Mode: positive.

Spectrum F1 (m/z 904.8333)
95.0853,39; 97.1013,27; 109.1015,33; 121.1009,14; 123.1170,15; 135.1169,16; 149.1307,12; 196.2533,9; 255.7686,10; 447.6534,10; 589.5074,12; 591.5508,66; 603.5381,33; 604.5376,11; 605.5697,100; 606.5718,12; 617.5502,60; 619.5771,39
Ion formula probably C57H110NO6+. The spectrum may be mixed. Retention 1308 s. Energy setting: 30.

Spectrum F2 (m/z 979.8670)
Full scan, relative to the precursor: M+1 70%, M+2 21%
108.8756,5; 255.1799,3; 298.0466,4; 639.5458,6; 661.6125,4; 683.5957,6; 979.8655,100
The ion is C62H116NaO6+. Another ion of the same compound would help confirm this. Retention 1308 s. Energy setting: 30.

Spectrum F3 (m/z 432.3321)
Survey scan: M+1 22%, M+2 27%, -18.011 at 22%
50.9468,58; 51.9455,52; 88.1120,100; 100.1183,55; 119.0859,88 [C9H11+]; 143.9657,61; 159.0652,81 [C7H11O4+]
The ion is C23H46NO6+. This scan alone may not settle the call. Estimated probability 0.96. Retention 1308 s. Energy setting: 30.

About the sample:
Mass spectrometer: Thermo Orbitrap ID-X Tribrid
Run type: pooled QC
Method: positive mode lipidomics, C18
This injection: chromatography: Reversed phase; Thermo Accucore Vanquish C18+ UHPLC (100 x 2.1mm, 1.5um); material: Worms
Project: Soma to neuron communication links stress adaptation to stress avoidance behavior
